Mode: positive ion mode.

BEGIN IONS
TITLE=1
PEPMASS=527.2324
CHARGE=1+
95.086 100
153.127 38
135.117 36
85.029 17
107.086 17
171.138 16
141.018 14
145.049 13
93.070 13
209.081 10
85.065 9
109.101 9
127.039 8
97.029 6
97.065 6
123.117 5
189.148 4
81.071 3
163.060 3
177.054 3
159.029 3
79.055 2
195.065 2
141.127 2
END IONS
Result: Ion formula probably C22H39O14+. This ion alone may not settle the call. Confidence 0.53. It comes off at 2.9 min.
Assigned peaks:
  85.029: C4H5O2+
  85.065: C5H9O+
  93.070: C7H9+
  95.086: C7H11+
  97.029: C5H5O2+
  97.065: C6H9O+
  107.086: C8H11+
  109.101: C8H13+
  123.117: C9H15+
  127.039: C6H7O3+
  135.117: C10H15+
  141.018: C6H5O4+
  145.049: C6H9O4+
  153.127: C10H17O+
  171.138: C10H19O2+
  209.081: C11H13O4+

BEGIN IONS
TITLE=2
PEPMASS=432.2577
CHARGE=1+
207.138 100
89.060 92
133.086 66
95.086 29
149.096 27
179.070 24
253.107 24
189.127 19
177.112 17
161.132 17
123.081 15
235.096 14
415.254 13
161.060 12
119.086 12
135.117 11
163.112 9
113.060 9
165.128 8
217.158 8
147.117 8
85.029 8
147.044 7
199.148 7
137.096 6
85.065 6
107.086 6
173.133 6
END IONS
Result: C21H38NO8+; most likely C21H34O8 as [M+NH4]+. No structure assigned. Confidence 0.76. It comes off at 3.0 min.
Assigned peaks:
  85.029: C4H5O2+
  85.065: C5H9O+
  89.060: C4H9O2+
  95.086: C7H11+
  107.086: C8H11+
  113.060: C6H9O2+
  119.086: C9H11+
  123.081: C8H11O+
  133.086: C6H13O3+
  135.117: C10H15+
  137.096: C9H13O+
  147.044: C9H7O2+
  147.117: C11H15+
  149.096: C10H13O+
  161.060: C10H9O2+
  161.132: C12H17+
  163.112: C11H15O+
  165.128: C11H17O+
  173.133: C13H17+
  177.112: C8H17O4+
  179.070: C10H11O3+
  189.127: C13H17O+
  199.148: C15H19+
  207.138: C13H19O2+
  235.096: C13H15O4+

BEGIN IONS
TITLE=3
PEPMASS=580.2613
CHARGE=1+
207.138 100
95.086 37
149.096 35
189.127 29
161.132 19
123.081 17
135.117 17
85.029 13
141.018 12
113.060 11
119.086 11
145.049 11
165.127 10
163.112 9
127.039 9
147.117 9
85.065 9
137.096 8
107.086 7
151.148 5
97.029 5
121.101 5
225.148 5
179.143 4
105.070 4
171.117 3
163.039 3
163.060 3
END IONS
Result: Ion formula probably C25H42NO14+. This ion alone may not settle the call. Confidence 0.50. It comes off at 3.1 min.
Assigned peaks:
  85.029: C4H5O2+
  85.065: C5H9O+
  95.086: C7H11+
  97.029: C5H5O2+
  107.086: C8H11+
  113.060: C6H9O2+
  119.086: C9H11+
  121.101: C9H13+
  123.081: C8H11O+
  127.039: C6H7O3+
  135.117: C10H15+
  137.096: C9H13O+
  141.018: C6H5O4+
  145.049: C6H9O4+
  147.117: C11H15+
  149.096: C10H13O+
  151.148: C11H19+
  161.132: C12H17+
  163.112: C11H15O+
  165.127: C11H17O+
  179.143: C12H19O+
  189.127: C13H17O+
  207.138: C13H19O2+
  225.148: C13H21O3+

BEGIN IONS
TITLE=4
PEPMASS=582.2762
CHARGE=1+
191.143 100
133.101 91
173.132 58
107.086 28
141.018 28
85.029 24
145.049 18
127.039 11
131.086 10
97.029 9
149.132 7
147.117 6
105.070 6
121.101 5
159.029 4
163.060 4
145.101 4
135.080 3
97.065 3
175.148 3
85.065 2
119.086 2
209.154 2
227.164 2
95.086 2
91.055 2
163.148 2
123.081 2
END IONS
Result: C25H44NO14+; most likely C25H40O14 as [M+NH4]+. No structure assigned. Confidence 0.80. It comes off at 3.1 min.
Assigned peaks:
  85.029: C4H5O2+
  97.029: C5H5O2+
  105.070: C8H9+
  107.086: C8H11+
  121.101: C9H13+
  127.039: C6H7O3+
  131.086: C10H11+
  133.101: C10H13+
  141.018: C6H5O4+
  145.049: C6H9O4+
  147.117: C11H15+
  149.132: C11H17+
  159.029: C6H7O5+
  173.132: C13H17+
  191.143: C13H19O+

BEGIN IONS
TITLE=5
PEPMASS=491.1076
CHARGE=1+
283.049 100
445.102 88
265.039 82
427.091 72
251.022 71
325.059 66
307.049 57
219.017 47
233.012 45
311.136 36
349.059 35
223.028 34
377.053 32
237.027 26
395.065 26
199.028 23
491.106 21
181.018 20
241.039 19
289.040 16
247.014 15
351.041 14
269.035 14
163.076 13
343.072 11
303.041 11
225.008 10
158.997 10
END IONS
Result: Reads as metal adduct ion. Confidence 0.52. It comes off at 2.9 min.

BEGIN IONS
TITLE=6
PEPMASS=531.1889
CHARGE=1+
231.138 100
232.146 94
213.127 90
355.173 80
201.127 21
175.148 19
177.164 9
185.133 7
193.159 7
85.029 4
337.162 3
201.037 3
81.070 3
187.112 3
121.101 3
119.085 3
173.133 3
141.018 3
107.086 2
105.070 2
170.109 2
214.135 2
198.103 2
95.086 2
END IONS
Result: Candidate ion formulas, none certain: C24H35O11S+ (score 0.16, explains 100%). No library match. It comes off at 3.1 min.

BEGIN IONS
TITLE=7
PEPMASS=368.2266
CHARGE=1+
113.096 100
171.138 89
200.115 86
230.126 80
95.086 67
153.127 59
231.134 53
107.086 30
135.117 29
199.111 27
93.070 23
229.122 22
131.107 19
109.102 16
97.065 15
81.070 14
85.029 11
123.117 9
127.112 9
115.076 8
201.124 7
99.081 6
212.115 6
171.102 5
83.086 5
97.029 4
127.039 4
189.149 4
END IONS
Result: Fragments with one fitting formula: 171.138 C10H19O2+, 171.102 C9H15O3+, 153.127 C10H17O+, 135.117 C10H15+, 131.107 C7H15O2+, 127.112 C8H15O+, 123.117 C9H15+, 115.076 C6H11O2+, 113.096 C7H13O+, 109.102 C8H13+, 107.086 C8H11+, 99.081 C6H11O+, 97.065 C6H9O+, 95.086 C7H11+, 93.070 C7H9+, 85.029 C4H5O2+, 81.070 C6H9+. No confident formula. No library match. It comes off at 3.0 min.

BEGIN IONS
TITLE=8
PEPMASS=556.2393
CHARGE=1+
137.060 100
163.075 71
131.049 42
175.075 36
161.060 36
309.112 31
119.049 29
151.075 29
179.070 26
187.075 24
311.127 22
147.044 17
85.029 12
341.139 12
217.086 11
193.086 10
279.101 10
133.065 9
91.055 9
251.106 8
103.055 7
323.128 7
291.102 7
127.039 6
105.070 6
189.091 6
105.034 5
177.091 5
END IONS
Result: Tentatively COc1cc(C(OC2OC(CO)C(O)C(O)C2O)C(CO)Oc2ccc(C=CCO)cc2OC)ccc1O or a related isomer (C26H34O12, [M+NH4]+). Confidence 0.53. It comes off at 3.1 min.
Assigned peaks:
  85.029: C4H5O2+
  91.055: C7H7+
  103.055: C8H7+
  105.034: C7H5O+
  105.070: C8H9+
  119.049: C8H7O+
  127.039: C6H7O3+
  131.049: C9H7O+
  133.065: C9H9O+
  137.060: C8H9O2+
  147.044: C9H7O2+
  151.075: C9H11O2+
  161.060: C10H9O2+
  163.075: C10H11O2+
  175.075: C11H11O2+
  177.091: C11H13O2+
  179.070: C10H11O3+
  187.075: C12H11O2+
  189.091: C12H13O2+
  193.086: C11H13O3+
  217.086: C13H13O3+
  251.106: C17H15O2+
  279.101: C18H15O3+
  291.102: C19H15O3+
Chance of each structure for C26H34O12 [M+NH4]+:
  Citrusin A, COc1cc(C=CCO)ccc1OC(CO)C(O)c1ccc(OC2OC(CO)C(O)C(O)C2O)c(OC)c1 0.30
  COc1ccc(C(OC2OC(CO)C(O)C(O)C2O)C(CO)Oc2ccc(C=CCO)cc2OC)cc1O 0.13
  COc1cc(C(OC2OC(CO)C(O)C(O)C2O)C(CO)Oc2ccc(C=CCO)cc2OC)ccc1O 0.11
  COc1cc(C(O)C(CO)Oc2ccc(C=CCOC3OC(CO)C(O)C(O)C3O)cc2OC)ccc1O 0.07
  COc1cc(C(O)C(COC2OC(CO)C(O)C(O)C2O)Oc2ccc(C=CCO)cc2OC)ccc1O 0.07
  not listed 0.32

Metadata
Sample origin: Stachytarpheta cayennensis
Acquired on: Q Exactive
Material: plant
Latitude and longitude as deposited: 21.62 N, 158.01 W
Method: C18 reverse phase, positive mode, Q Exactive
Extract: methanol-water (4:1)
Title: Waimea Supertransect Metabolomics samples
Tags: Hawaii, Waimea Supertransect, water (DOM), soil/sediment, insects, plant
